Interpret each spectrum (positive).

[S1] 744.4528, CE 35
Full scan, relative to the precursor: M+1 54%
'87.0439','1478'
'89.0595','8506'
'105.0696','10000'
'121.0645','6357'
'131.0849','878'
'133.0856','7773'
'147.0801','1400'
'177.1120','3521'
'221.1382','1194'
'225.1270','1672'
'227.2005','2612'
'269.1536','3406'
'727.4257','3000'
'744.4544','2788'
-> C38H66NO13+; most likely C38H62O13 as [M+NH4]+. No structure assigned. tR 111 s.
Peaks: 87.0439 C4H7O2+; 89.0595 C4H9O2+; 105.0696 C8H9+; 121.0645 C8H9O+; 131.0849 C10H11+; 147.0801 C10H11O+; 221.1382 C10H21O5+; 225.1270 C16H17O+; 227.2005 C14H27O2+; 269.1536 C18H21O2+; 727.4257 C38H63O13+ (loss of NH3); 744.4544 C38H66NO13+ (precursor)

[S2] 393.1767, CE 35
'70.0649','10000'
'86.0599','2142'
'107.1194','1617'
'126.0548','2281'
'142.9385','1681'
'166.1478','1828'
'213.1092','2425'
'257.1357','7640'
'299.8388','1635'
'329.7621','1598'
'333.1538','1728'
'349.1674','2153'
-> Tentative composition C18H25N4O6+. A better scan would help confirm this. The spectrum may be mixed. tR 106 s.
Peaks: 70.0649 C4H8N+; 86.0599 C4H8NO+; 126.0548 C6H8NO2+; 257.1357 C11H19N3O4+•; 333.1538 C16H21N4O4+ (loss of C2H4O2)

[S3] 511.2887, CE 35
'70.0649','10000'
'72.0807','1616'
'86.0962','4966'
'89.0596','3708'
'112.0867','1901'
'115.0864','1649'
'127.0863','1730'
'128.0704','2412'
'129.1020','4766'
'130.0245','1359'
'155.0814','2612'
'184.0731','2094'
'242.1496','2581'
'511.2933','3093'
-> Fragments with one fitting formula: 155.0814 C7H11N2O2+, 129.1020 C6H13N2O+, 128.0704 C6H10NO2+, 127.0863 C6H11N2O+, 115.0864 C5H11N2O+, 112.0867 C5H10N3+, 89.0596 C4H9O2+, 86.0962 C5H12N+, 72.0807 C4H10N+, 70.0649 C4H8N+. No confident formula. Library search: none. tR 106 s.

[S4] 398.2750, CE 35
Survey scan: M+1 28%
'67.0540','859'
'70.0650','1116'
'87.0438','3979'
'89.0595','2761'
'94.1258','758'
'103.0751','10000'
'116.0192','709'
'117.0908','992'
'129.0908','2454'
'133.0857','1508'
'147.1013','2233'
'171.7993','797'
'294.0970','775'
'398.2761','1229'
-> [M+NH4]+ of C18H36O8; best candidate, uncertain: C=CCOCCOCCOCCOCCOCCOCCOCCOC. Likely class: Organooxygen compounds. tR 112 s.
Candidates for C18H36O8 [M+NH4]+, with the chance of each: C=CCOCCOCCOCCOCCOCCOCCOCCOC 0.65; other 0.35
Peaks: 67.0540 C5H7+; 87.0438 C4H7O2+; 89.0595 C4H9O2+; 103.0751 C5H11O2+; 117.0908 C6H13O2+; 129.0908 C7H13O2+; 147.1013 C7H15O3+; 398.2761 C18H40NO8+ (precursor)

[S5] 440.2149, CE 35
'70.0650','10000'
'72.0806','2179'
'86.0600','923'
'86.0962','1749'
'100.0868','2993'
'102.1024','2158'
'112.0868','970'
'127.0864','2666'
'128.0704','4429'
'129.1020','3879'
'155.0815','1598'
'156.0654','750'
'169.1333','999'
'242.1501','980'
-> Fragments with one fitting formula: 169.1333 C9H17N2O+, 156.0654 C7H10NO3+, 155.0815 C7H11N2O2+, 129.1020 C6H13N2O+, 128.0704 C6H10NO2+, 127.0864 C6H11N2O+, 112.0868 C5H10N3+, 102.1024 C4H12N3+, 100.0868 C4H10N3+, 86.0962 C5H12N+, 86.0600 C4H8NO+, 72.0806 C4H10N+, 70.0650 C4H8N+. Formula candidates: C22H31N3NaO5+ (score 0.08, explains 100%). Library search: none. tR 103 s.

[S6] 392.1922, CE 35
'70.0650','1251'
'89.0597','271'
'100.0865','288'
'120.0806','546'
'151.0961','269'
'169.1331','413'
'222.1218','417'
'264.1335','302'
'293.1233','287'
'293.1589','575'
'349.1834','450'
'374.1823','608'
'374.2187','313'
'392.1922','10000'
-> Mass differences fit H2O to 374.1823. Fragments with one fitting formula: 169.1331 C9H17N2O+, 120.0806 C8H10N+, 100.0865 C4H10N3+, 89.0597 C4H9O2+, 70.0650 C4H8N+. No confident formula. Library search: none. The spectrum may be mixed. tR 103 s.

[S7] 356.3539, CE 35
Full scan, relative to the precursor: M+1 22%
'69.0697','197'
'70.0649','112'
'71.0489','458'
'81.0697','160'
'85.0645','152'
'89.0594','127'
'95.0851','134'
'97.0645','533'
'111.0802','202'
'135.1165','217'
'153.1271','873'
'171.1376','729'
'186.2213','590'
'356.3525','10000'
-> Fragments with one fitting formula: 171.1376 C10H19O2+, 153.1271 C10H17O+, 135.1165 C10H15+, 111.0802 C7H11O+, 97.0645 C6H9O+, 95.0851 C7H11+, 89.0594 C4H9O2+, 85.0645 C5H9O+, 81.0697 C6H9+, 71.0489 C4H7O+, 70.0649 C4H8N+, 69.0697 C5H9+. No confident formula. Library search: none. tR 111 s.

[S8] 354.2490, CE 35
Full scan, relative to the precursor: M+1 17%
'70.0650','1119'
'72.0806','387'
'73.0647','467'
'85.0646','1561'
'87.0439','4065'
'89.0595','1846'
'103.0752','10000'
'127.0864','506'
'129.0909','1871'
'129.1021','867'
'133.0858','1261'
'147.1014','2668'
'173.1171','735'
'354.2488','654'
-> C16H36NO7+; most likely C16H32O7 as [M+NH4]+. No structure assigned. tR 105 s.
Peaks: 73.0647 C4H9O+; 85.0646 C5H9O+; 87.0439 C4H7O2+; 89.0595 C4H9O2+; 103.0752 C5H11O2+; 129.0909 C7H13O2+; 147.1014 C7H15O3+; 173.1171 C9H17O3+; 354.2488 C16H36NO7+ (precursor)

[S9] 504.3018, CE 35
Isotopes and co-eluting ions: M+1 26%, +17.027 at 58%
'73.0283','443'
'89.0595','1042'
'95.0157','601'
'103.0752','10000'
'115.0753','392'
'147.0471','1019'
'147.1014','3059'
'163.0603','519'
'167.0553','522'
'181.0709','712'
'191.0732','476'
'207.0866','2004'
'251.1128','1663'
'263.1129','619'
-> Fragments with one fitting formula: 147.1014 C7H15O3+, 103.0752 C5H11O2+, 89.0595 C4H9O2+. No confident formula. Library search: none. tR 109 s.

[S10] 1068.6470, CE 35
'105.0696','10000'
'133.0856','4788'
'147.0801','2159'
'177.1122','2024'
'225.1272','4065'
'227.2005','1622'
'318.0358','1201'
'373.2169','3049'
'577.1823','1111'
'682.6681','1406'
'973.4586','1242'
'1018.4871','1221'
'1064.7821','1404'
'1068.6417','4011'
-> Fragments with one fitting formula: 105.0696 C8H9+. No confident formula. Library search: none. tR 114 s.

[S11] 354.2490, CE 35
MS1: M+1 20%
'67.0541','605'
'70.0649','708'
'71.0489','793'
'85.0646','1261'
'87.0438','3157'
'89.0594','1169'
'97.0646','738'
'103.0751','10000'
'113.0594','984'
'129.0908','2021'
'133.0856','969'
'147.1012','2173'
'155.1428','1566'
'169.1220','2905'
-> C16H36NO7+; most likely C16H32O7 as [M+NH4]+. No structure assigned. Likely class: Organooxygen compounds. A better scan would help confirm this. tR 112 s.
Peaks: 67.0541 C5H7+; 71.0489 C4H7O+; 85.0646 C5H9O+; 87.0438 C4H7O2+; 89.0594 C4H9O2+; 97.0646 C6H9O+; 103.0751 C5H11O2+; 113.0594 C6H9O2+; 129.0908 C7H13O2+; 147.1012 C7H15O3+; 155.1428 C10H19O+; 169.1220 C10H17O2+

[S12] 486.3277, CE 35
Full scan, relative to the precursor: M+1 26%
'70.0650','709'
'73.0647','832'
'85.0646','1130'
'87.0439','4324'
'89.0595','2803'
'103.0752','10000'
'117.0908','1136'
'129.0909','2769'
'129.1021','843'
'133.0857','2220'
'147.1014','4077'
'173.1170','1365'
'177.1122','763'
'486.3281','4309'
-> [M+NH4]+ of C22H44O10; best candidate, uncertain: C=CCOCCOCCOCCOCCOCCOCCOCCOCCOCCOC. Likely class: Organooxygen compounds. tR 107 s.
Candidates for C22H44O10 [M+NH4]+, with the chance of each: C=CCOCCOCCOCCOCCOCCOCCOCCOCCOCCOC 0.60; other 0.40
Peaks: 73.0647 C4H9O+; 85.0646 C5H9O+; 87.0439 C4H7O2+; 89.0595 C4H9O2+; 103.0752 C5H11O2+; 117.0908 C6H13O2+; 129.0909 C7H13O2+; 147.1014 C7H15O3+; 173.1170 C9H17O3+; 486.3281 C22H48NO10+ (precursor)

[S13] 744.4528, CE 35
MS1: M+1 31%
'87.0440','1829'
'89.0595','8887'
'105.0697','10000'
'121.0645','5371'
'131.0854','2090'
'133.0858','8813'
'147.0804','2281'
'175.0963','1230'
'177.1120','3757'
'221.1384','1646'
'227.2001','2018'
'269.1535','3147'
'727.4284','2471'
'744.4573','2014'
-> C38H66NO13+; most likely C38H62O13 as [M+NH4]+. No structure assigned. tR 105 s.
Peaks: 87.0440 C4H7O2+; 89.0595 C4H9O2+; 105.0697 C8H9+; 121.0645 C8H9O+; 131.0854 C10H11+; 147.0804 C10H11O+; 175.0963 C8H15O4+; 221.1384 C10H21O5+; 227.2001 C14H27O2+; 269.1535 C18H21O2+; 744.4573 C38H66NO13+ (precursor)

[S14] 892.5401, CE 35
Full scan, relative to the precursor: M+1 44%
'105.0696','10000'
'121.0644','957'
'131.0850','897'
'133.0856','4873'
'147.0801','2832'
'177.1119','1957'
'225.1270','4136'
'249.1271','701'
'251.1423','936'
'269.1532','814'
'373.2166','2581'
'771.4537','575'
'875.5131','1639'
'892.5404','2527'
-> Tentative composition C48H78NO14+. tR 112 s.
Candidates for C48H74O14 [M+NH4]+, with the chance of each: CC(c1ccccc1)c1ccc(OCCOCCOCCOCCOCCOCCOCCOCCOCCOCCOCCOCCOCCO)c(C(C)c2ccccc2)c1 0.23; other 0.77
Peaks: 105.0696 C8H9+; 121.0644 C8H9O+; 131.0850 C10H11+; 147.0801 C10H11O+; 225.1270 C16H17O+; 249.1271 C18H17O+; 251.1423 C18H19O+; 269.1532 C18H21O2+; 373.2166 C26H29O2+; 875.5131 C48H75O14+ (loss of NH3); 892.5404 C48H78NO14+ (precursor)

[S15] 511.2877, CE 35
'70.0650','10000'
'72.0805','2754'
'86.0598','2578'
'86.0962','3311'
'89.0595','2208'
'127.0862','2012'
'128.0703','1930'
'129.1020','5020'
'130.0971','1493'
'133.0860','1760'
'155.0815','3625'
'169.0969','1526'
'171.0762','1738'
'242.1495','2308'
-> Fragments with one fitting formula: 171.0762 C7H11N2O3+, 169.0969 C8H13N2O2+, 155.0815 C7H11N2O2+, 130.0971 C5H12N3O+, 129.1020 C6H13N2O+, 128.0703 C6H10NO2+, 127.0862 C6H11N2O+, 89.0595 C4H9O2+, 86.0962 C5H12N+, 86.0598 C4H8NO+, 72.0805 C4H10N+, 70.0650 C4H8N+. Formula candidates: C23H39N6O7+ (score 0.09, explains 100%). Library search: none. The spectrum may be mixed. tR 102 s.

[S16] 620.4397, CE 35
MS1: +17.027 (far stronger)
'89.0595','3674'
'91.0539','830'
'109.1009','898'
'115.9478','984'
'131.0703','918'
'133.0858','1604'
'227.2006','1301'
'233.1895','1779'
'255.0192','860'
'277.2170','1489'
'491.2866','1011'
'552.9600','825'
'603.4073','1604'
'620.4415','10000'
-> Fragments with one fitting formula: 131.0703 C6H11O3+, 109.1009 C8H13+, 91.0539 C7H7+, 89.0595 C4H9O2+. No confident formula. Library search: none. tR 110 s.

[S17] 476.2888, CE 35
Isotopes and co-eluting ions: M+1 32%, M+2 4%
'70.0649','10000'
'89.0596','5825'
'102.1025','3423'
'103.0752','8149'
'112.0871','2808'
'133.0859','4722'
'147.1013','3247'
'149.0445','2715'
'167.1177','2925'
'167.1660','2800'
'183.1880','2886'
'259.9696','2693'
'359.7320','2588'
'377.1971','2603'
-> Fragments with one fitting formula: 167.1177 C9H15N2O+, 147.1013 C7H15O3+, 103.0752 C5H11O2+, 102.1025 C4H12N3+, 89.0596 C4H9O2+, 70.0649 C4H8N+. No confident formula. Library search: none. tR 106 s.

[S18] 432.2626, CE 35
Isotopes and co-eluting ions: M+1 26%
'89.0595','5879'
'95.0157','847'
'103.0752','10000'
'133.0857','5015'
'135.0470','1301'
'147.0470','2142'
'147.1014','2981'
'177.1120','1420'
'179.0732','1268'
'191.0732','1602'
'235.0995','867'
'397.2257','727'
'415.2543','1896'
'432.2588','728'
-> Fragments with one fitting formula: 147.1014 C7H15O3+, 103.0752 C5H11O2+, 89.0595 C4H9O2+. No confident formula. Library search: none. tR 107 s.

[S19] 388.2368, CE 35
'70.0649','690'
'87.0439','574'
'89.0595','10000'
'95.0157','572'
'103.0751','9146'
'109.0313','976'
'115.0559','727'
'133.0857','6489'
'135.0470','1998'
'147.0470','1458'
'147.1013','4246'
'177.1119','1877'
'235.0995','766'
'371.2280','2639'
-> Fragments with one fitting formula: 147.1013 C7H15O3+, 103.0751 C5H11O2+, 89.0595 C4H9O2+, 87.0439 C4H7O2+, 70.0649 C4H8N+. No confident formula. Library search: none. The spectrum may be mixed. tR 106 s.

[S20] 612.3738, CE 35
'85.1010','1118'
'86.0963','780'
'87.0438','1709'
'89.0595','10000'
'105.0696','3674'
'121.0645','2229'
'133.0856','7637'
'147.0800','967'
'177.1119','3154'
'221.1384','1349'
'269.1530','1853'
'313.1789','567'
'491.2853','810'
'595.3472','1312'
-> C32H54NO10+; most likely C32H50O10 as [M+NH4]+. No structure assigned. The spectrum may be mixed. tR 107 s.
Candidates for C32H50O10 [M+NH4]+, with the chance of each: CC(c1ccccc1)c1ccc(OCCOCCOCCOCCOCCOCCOCCOCCOCCO)cc1 (in silico) 0.09; OCCOCCOCCOCCOCCOCCOCCOCCOCCOc1ccccc1CCc1ccccc1 (in silico) 0.03; other 0.88
Peaks: 85.1010 C6H13+; 87.0438 C4H7O2+; 89.0595 C4H9O2+; 105.0696 C8H9+; 121.0645 C8H9O+; 147.0800 C10H11O+; 221.1384 C10H21O5+; 269.1530 C18H21O2+; 313.1789 C20H25O3+; 491.2853 C24H43O10+; 595.3472 C32H51O10+ (loss of NH3)

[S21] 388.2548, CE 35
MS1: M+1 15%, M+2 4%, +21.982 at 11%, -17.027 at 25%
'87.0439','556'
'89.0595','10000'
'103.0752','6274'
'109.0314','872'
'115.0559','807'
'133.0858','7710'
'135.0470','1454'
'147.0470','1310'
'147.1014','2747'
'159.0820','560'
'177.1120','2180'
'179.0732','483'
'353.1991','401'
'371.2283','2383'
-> Likely Octaethylene glycol, OCCOCCOCCOCCOCCOCCOCCOCCO (C16H34O9, [M+NH4]+). Likely class: Organooxygen compounds. tR 102 s.
Candidates for C16H34O9 [M+NH4]+, with the chance of each: Octaethylene glycol, OCCOCCOCCOCCOCCOCCOCCOCCO 0.87; other 0.13
Peaks: 87.0439 C4H7O2+; 89.0595 C4H9O2+; 103.0752 C5H11O2+; 147.1014 C7H15O3+; 371.2283 C16H35O9+ (loss of NH3)

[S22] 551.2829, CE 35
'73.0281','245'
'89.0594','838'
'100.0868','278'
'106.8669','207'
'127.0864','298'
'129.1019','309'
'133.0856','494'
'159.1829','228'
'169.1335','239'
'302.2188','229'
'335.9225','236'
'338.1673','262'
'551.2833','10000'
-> Fragments with one fitting formula: 169.1335 C9H17N2O+, 129.1019 C6H13N2O+, 127.0864 C6H11N2O+, 100.0868 C4H10N3+, 89.0594 C4H9O2+, 73.0281 C3H5O2+. No confident formula. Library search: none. tR 106 s.

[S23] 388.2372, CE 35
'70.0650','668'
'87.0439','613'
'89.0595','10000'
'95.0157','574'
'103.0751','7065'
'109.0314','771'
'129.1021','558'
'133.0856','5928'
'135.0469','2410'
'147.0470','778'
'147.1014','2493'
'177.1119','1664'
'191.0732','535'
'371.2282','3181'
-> Fragments with one fitting formula: 147.1014 C7H15O3+, 129.1021 C6H13N2O+, 103.0751 C5H11O2+, 89.0595 C4H9O2+, 87.0439 C4H7O2+, 70.0650 C4H8N+. No confident formula. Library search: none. The spectrum may be mixed. tR 110 s.

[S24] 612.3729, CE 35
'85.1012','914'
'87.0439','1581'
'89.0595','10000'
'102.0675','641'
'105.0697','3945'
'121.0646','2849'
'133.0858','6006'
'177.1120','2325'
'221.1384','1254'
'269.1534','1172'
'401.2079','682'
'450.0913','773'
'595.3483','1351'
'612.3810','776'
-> C32H54NO10+; most likely C32H50O10 as [M+NH4]+. No structure assigned. The spectrum may be mixed. tR 113 s.
Candidates for C32H50O10 [M+NH4]+, with the chance of each: CC(c1ccccc1)c1ccc(OCCOCCOCCOCCOCCOCCOCCOCCOCCO)cc1 (in silico) 0.09; OCCOCCOCCOCCOCCOCCOCCOCCOCCOc1ccccc1CCc1ccccc1 (in silico) 0.03; other 0.88
Peaks: 85.1012 C6H13+; 87.0439 C4H7O2+; 89.0595 C4H9O2+; 105.0697 C8H9+; 121.0646 C8H9O+; 221.1384 C10H21O5+; 269.1534 C18H21O2+; 595.3483 C32H51O10+ (loss of NH3)

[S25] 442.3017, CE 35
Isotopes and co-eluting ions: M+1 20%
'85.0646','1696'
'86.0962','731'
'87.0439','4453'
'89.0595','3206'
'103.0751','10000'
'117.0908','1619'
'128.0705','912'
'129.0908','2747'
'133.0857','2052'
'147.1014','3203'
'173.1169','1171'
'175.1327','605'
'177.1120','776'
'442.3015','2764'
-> C20H44NO9+; most likely C20H40O9 as [M+NH4]+. No structure assigned. tR 108 s.
Candidates for C20H40O9 [M+NH4]+, with the chance of each: C=CCOCCOCCOCCOCCOCCOCCOCCOCCOC 0.44; COCCOCCOCCOCCOCCOCCOCCC(=O)OC(C)(C)C 0.04; C=C(C)OCCOCCOCCOCCOCCOCCOCCOCCOC (in silico) 0.03; other 0.49
Peaks: 85.0646 C5H9O+; 87.0439 C4H7O2+; 89.0595 C4H9O2+; 103.0751 C5H11O2+; 117.0908 C6H13O2+; 129.0908 C7H13O2+; 147.1014 C7H15O3+; 173.1169 C9H17O3+; 175.1327 C9H19O3+; 442.3015 C20H44NO9+ (precursor)

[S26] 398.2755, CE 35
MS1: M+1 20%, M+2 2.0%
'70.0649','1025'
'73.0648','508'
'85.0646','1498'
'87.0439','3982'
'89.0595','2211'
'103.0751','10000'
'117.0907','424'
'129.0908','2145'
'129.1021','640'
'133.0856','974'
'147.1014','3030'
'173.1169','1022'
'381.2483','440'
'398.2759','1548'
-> [M+NH4]+ of C18H36O8; best candidate, uncertain: C=CCOCCOCCOCCOCCOCCOCCOCCOC. Likely class: Organooxygen compounds. tR 108 s.
Candidates for C18H36O8 [M+NH4]+, with the chance of each: C=CCOCCOCCOCCOCCOCCOCCOCCOC 0.67; other 0.33
Peaks: 73.0648 C4H9O+; 85.0646 C5H9O+; 87.0439 C4H7O2+; 89.0595 C4H9O2+; 103.0751 C5H11O2+; 117.0907 C6H13O2+; 129.0908 C7H13O2+; 147.1014 C7H15O3+; 173.1169 C9H17O3+; 381.2483 C18H37O8+ (loss of NH3); 398.2759 C18H40NO8+ (precursor)

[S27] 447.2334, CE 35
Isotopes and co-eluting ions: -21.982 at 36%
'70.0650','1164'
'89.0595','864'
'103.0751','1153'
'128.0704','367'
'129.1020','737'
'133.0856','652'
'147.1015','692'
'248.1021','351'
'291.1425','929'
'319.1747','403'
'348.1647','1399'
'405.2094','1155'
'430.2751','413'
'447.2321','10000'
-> Fragments with one fitting formula: 147.1015 C7H15O3+, 129.1020 C6H13N2O+, 128.0704 C6H10NO2+, 103.0751 C5H11O2+, 89.0595 C4H9O2+, 70.0650 C4H8N+. No confident formula. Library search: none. tR 102 s.

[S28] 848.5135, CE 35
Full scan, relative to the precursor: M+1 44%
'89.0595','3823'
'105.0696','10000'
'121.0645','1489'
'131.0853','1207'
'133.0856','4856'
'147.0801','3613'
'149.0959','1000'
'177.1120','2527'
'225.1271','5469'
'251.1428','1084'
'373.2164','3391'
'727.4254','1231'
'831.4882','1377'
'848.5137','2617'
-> Tentative composition C46H74NO13+. A better scan would help confirm this. tR 113 s.
Peaks: 105.0696 C8H9+; 121.0645 C8H9O+; 131.0853 C10H11+; 147.0801 C10H11O+; 149.0959 C10H13O+; 225.1271 C16H17O+; 251.1428 C18H19O+; 373.2164 C26H29O2+; 727.4254 C38H63O13+; 831.4882 C46H71O13+ (loss of NH3); 848.5137 C46H74NO13+ (precursor)

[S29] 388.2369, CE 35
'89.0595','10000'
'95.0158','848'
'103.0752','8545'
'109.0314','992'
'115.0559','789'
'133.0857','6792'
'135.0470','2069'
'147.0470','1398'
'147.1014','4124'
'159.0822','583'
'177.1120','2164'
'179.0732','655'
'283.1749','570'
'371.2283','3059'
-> Fragments with one fitting formula: 147.1014 C7H15O3+, 103.0752 C5H11O2+, 89.0595 C4H9O2+. No confident formula. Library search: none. The spectrum may be mixed. tR 103 s.

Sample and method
Organism: Homo sapiens
MS platform: Obitrap ID-X Tribrid
Method: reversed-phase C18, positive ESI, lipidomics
Decomposition stage: Fresh
Clinical group: deceased body donor
Material: tibial bone
Time: 2-10 days (fresh, pre-placement)
Title: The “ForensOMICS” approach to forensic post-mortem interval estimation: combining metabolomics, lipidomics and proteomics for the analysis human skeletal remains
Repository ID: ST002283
